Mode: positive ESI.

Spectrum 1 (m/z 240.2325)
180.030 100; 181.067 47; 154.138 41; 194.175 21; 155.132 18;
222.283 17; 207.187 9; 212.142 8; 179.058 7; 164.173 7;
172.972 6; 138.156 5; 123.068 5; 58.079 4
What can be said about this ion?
Tentative composition C15H30NO+. A better scan would help confirm this. Much of the strong signal is not assigned to this ion. It comes off at 1887 s.

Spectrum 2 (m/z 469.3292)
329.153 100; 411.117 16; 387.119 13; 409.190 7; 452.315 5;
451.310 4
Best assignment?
Tentative composition C28H46NaO4+. A better scan would help confirm this. Much of the strong signal is not assigned to this ion. It comes off at 1883 s.

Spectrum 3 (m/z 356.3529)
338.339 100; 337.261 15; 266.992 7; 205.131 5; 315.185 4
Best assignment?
Tentative composition C22H46NO2+. It comes off at 1881 s.

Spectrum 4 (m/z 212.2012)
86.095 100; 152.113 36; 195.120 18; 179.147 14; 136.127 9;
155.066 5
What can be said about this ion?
Tentative composition C13H26NO+. It comes off at 1888 s.

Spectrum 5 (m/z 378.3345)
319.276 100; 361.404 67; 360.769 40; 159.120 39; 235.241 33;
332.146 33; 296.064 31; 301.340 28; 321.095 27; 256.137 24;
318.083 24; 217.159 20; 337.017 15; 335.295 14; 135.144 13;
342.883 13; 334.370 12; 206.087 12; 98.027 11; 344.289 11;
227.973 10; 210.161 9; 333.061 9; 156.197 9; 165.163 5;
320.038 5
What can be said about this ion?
Tentative composition C22H45NNaO2+. This ion alone may not settle the call. Much of the strong signal is not assigned to this ion. It comes off at 1883 s.

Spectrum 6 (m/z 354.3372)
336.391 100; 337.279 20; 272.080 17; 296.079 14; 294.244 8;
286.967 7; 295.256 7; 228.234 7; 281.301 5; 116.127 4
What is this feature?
Tentative composition C22H44NO2+. Much of the strong signal is not assigned to this ion. It comes off at 1875 s.

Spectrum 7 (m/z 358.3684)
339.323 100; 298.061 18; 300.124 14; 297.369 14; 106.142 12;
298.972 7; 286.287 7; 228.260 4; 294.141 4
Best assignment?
Tentative composition C22H48NO2+. It comes off at 1881 s.

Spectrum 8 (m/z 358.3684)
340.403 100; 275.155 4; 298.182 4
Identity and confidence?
Tentative composition C22H48NO2+. Much of the strong signal is not assigned to this ion. It comes off at 1891 s.

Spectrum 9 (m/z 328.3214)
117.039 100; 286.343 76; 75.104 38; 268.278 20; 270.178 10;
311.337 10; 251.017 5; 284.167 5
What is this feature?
Tentative composition C20H42NO2+. A better scan would help confirm this. Much of the strong signal is not assigned to this ion. It comes off at 1886 s.

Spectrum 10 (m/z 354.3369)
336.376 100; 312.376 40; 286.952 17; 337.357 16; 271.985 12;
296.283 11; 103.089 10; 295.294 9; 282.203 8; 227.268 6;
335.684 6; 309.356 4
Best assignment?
Tentative composition C22H44NO2+. A better scan would help confirm this. Much of the strong signal is not assigned to this ion. It comes off at 1884 s.

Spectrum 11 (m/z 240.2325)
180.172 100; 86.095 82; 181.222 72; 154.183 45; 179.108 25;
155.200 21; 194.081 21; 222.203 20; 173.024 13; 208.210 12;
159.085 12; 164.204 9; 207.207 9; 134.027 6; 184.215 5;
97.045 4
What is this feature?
Tentative composition C15H30NO+. A better scan would help confirm this. Much of the strong signal is not assigned to this ion. It comes off at 1896 s.

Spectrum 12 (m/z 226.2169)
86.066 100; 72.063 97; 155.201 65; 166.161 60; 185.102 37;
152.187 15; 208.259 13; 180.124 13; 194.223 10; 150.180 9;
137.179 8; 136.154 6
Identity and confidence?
Tentative composition C14H28NO+. A better scan would help confirm this. Much of the strong signal is not assigned to this ion. It comes off at 1888 s.

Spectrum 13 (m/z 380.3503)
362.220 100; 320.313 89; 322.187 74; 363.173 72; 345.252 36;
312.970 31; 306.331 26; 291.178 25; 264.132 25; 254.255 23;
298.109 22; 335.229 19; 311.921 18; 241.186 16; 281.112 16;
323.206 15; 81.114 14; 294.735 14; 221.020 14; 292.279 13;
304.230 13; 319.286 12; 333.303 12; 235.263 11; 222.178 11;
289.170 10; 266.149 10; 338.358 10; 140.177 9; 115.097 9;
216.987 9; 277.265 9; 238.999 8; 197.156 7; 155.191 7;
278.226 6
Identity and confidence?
Tentative composition C22H47NNaO2+. This ion alone may not settle the call. Much of the strong signal is not assigned to this ion. It comes off at 1889 s.

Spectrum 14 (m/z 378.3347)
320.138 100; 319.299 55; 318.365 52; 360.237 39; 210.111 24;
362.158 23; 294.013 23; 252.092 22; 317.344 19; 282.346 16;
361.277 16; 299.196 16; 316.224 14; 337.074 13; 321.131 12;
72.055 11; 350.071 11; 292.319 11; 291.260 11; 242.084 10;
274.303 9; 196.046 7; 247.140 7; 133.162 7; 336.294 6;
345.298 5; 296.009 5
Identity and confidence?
Tentative composition C22H45NNaO2+. This ion alone may not settle the call. Much of the strong signal is not assigned to this ion. It comes off at 1874 s.

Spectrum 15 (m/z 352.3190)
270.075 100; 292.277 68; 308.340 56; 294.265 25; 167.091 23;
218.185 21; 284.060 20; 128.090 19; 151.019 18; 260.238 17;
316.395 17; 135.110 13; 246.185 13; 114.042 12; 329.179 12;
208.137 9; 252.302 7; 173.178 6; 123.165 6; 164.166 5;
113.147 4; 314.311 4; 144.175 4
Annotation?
Tentative composition C20H43NNaO2+. This ion alone may not settle the call. Much of the strong signal is not assigned to this ion. It comes off at 1884 s.

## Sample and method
Sample origin: Homo sapiens
Mass spectrometer: LTQ Orbitrap Velos
Study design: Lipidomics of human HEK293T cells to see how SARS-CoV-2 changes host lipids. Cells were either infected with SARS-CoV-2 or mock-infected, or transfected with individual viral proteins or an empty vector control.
Sample: material: cells; treatment: viral protein orf10 plasmid; time: 48 h; strain: HEK293T
Data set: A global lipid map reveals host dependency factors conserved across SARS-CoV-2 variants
